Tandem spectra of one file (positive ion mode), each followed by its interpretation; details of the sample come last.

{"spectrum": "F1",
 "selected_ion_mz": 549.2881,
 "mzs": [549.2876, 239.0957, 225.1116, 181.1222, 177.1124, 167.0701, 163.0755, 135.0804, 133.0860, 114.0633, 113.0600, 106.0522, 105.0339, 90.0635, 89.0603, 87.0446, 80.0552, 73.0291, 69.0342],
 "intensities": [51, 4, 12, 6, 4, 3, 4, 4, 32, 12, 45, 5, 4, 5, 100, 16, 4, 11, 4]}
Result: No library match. Formula: undetermined. Low-mass fragments fit 113.0600 C6H9O2+, 89.0603 C4H9O2+, 87.0446 C4H7O2+, 73.0291 C3H5O2+. Retention time: 6.8 min.

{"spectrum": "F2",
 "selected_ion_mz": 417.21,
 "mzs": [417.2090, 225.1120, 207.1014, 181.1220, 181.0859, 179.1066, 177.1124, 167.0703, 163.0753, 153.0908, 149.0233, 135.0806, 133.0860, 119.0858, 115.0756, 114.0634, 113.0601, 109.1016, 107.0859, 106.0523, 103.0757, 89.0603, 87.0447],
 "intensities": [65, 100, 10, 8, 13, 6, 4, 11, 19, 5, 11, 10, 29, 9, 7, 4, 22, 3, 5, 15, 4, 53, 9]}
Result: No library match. Formula: undetermined. Low-mass fragments fit 119.0858 C9H11+, 115.0756 C6H11O2+, 113.0601 C6H9O2+, 107.0859 C8H11+, 89.0603 C4H9O2+, 87.0447 C4H7O2+. Retention time: 6.8 min.

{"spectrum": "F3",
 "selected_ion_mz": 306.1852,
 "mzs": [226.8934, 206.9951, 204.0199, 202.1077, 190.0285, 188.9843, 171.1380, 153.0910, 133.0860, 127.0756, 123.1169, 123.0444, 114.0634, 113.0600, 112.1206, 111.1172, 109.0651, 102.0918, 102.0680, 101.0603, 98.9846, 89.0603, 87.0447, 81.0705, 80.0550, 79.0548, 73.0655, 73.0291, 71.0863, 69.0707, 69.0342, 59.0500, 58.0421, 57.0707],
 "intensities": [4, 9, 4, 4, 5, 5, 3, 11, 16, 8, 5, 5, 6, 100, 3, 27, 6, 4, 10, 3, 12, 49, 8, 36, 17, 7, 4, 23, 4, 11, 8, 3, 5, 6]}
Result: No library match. Formula: undetermined. Low-mass fragments fit 123.1169 C9H15+, 113.0600 C6H9O2+, 111.1172 C8H15+, 109.0651 C7H9O+, 89.0603 C4H9O2+, 87.0447 C4H7O2+, 81.0705 C6H9+, 79.0548 C6H7+, 73.0291 C3H5O2+, 69.0707 C5H9+, 69.0342 C4H5O+, 57.0707 C4H9+. Retention time: 6.8 min.

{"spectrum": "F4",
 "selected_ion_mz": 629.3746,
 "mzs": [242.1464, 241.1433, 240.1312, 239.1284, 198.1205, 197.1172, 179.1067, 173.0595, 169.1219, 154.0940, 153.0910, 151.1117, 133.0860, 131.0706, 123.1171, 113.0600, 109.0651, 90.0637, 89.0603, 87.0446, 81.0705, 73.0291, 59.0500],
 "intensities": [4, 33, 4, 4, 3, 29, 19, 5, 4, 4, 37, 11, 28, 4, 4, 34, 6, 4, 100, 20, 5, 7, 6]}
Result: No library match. Formula: undetermined. Low-mass fragments fit 113.0600 C6H9O2+, 109.0651 C7H9O+, 89.0603 C4H9O2+, 87.0446 C4H7O2+, 73.0291 C3H5O2+, 59.0500 C3H7O+. Retention time: 6.8 min.

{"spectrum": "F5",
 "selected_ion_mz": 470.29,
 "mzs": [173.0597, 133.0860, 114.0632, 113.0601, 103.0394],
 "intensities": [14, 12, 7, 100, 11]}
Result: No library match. Formula: undetermined. Low-mass fragments fit 113.0601 C6H9O2+, 103.0394 C4H7O3+. Retention time: 6.8 min.

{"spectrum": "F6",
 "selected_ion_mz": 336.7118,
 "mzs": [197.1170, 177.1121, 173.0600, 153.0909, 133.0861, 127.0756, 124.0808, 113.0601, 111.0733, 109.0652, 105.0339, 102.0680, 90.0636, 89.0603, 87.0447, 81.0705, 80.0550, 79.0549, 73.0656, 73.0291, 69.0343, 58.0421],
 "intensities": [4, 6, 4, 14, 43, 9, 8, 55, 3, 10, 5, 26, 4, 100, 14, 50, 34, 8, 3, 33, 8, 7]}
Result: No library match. Formula: undetermined. Low-mass fragments fit 113.0601 C6H9O2+, 109.0652 C7H9O+, 89.0603 C4H9O2+, 87.0447 C4H7O2+, 81.0705 C6H9+, 79.0549 C6H7+, 73.0291 C3H5O2+, 69.0343 C4H5O+. Retention time: 6.9 min.

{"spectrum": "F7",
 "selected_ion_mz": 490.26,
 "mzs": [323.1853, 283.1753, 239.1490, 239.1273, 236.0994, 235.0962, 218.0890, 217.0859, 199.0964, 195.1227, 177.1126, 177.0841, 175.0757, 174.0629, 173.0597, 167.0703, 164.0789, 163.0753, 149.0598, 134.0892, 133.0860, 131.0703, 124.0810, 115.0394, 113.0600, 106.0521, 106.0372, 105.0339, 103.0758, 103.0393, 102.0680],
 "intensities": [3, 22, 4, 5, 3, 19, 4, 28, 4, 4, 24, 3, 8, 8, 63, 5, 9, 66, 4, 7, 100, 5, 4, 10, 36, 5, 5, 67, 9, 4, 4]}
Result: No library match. Formula: undetermined. Low-mass fragments fit 115.0394 C5H7O3+, 113.0600 C6H9O2+, 103.0758 C5H11O2+. Retention time: 6.9 min.

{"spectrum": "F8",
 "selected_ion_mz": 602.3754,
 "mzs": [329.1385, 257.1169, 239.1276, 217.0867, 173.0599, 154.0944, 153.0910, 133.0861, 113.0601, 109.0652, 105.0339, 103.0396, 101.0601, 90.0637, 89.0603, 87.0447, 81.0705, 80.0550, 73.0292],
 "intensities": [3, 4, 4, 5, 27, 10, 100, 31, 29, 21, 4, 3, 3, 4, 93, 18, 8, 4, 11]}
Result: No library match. Formula: undetermined. Low-mass fragments fit 113.0601 C6H9O2+, 109.0652 C7H9O+, 89.0603 C4H9O2+, 87.0447 C4H7O2+, 81.0705 C6H9+, 73.0292 C3H5O2+. Retention time: 6.9 min.

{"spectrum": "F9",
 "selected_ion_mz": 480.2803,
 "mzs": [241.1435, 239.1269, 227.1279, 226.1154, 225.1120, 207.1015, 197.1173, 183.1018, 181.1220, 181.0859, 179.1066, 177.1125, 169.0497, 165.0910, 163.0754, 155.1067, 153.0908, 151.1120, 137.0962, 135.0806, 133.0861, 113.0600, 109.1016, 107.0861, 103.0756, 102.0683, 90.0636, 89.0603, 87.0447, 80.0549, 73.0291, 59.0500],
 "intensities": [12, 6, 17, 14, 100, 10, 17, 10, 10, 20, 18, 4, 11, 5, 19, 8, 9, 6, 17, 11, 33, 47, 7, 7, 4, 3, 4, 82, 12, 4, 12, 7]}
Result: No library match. Formula: undetermined. Low-mass fragments fit 113.0600 C6H9O2+, 109.1016 C8H13+, 107.0861 C8H11+, 89.0603 C4H9O2+, 87.0447 C4H7O2+, 73.0291 C3H5O2+, 59.0500 C3H7O+. Retention time: 6.9 min.

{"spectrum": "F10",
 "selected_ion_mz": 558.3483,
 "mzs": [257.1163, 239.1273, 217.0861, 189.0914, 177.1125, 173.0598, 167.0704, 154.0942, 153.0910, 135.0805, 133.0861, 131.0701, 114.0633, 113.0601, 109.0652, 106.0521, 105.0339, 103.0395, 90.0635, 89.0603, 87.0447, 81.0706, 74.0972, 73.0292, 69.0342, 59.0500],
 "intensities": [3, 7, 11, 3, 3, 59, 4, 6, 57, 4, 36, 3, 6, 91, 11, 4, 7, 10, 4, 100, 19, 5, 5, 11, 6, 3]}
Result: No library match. Formula: undetermined. Low-mass fragments fit 113.0601 C6H9O2+, 109.0652 C7H9O+, 103.0395 C4H7O3+, 89.0603 C4H9O2+, 87.0447 C4H7O2+, 81.0706 C6H9+, 74.0972 C4H12N+, 73.0292 C3H5O2+, 69.0342 C4H5O+. Retention time: 6.9 min.

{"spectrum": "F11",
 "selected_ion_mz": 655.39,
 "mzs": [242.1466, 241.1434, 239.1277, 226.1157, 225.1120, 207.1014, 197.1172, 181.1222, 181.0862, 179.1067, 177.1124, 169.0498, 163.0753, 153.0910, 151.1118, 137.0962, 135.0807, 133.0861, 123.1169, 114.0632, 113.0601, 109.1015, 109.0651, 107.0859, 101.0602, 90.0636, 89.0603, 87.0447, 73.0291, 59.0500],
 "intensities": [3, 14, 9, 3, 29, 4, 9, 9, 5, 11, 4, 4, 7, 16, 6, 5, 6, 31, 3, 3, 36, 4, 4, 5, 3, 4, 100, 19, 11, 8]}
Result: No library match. Formula: undetermined. Low-mass fragments fit 113.0601 C6H9O2+, 107.0859 C8H11+, 89.0603 C4H9O2+, 87.0447 C4H7O2+, 73.0291 C3H5O2+, 59.0500 C3H7O+. Retention time: 6.9 min.

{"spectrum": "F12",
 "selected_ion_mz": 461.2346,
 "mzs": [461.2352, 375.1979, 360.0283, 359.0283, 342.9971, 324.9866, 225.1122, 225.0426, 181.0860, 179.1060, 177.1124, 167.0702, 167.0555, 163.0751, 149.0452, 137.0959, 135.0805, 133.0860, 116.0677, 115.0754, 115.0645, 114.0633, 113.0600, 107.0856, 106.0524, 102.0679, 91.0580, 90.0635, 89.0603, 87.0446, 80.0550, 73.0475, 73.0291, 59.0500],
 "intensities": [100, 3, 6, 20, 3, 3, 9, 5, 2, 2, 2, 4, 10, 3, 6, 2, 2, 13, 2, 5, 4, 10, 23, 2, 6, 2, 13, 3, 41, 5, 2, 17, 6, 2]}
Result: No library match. Formula: undetermined. Low-mass fragments fit 149.0452 C5H9O5+, 113.0600 C6H9O2+, 89.0603 C4H9O2+, 87.0446 C4H7O2+, 73.0291 C3H5O2+. Retention time: 6.9 min.

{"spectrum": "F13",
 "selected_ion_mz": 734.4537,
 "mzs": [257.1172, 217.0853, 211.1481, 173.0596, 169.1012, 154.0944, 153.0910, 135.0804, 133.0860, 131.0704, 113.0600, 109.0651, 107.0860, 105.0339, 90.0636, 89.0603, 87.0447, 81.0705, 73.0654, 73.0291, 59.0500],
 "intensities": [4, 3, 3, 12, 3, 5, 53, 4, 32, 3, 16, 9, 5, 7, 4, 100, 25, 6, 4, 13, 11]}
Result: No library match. Formula: undetermined. Low-mass fragments fit 113.0600 C6H9O2+, 109.0651 C7H9O+, 89.0603 C4H9O2+, 87.0447 C4H7O2+, 81.0705 C6H9+, 73.0291 C3H5O2+, 59.0500 C3H7O+. Retention time: 6.9 min.

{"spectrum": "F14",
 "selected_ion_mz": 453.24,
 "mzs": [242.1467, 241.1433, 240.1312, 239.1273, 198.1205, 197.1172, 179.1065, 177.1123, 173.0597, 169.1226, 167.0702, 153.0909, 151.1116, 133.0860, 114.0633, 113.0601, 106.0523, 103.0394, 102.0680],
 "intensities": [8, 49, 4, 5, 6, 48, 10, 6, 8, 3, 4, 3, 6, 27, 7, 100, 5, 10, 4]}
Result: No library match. Formula: undetermined. Low-mass fragments fit 113.0601 C6H9O2+, 103.0394 C4H7O3+. Retention time: 6.9 min.

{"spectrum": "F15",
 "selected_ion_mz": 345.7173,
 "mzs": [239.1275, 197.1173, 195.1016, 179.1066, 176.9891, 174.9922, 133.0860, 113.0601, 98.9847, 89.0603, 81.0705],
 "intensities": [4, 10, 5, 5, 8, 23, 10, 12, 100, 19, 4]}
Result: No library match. Formula: undetermined. Low-mass fragments fit 113.0601 C6H9O2+, 89.0603 C4H9O2+. Retention time: 6.9 min.

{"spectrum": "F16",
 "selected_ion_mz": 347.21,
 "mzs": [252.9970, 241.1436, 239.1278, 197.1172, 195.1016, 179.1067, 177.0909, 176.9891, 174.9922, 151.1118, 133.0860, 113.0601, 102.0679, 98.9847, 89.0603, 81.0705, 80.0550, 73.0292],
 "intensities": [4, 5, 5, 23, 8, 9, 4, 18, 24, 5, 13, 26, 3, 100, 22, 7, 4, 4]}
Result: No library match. Formula: undetermined. Low-mass fragments fit 113.0601 C6H9O2+, 89.0603 C4H9O2+, 81.0705 C6H9+. Retention time: 6.9 min.

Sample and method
Source: Theonella swinhoei
Mass spectrometer: Q Exactive
Preparation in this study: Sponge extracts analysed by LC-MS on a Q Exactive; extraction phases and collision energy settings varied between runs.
Title: Theonella swinhoei (white chemotype)
Repository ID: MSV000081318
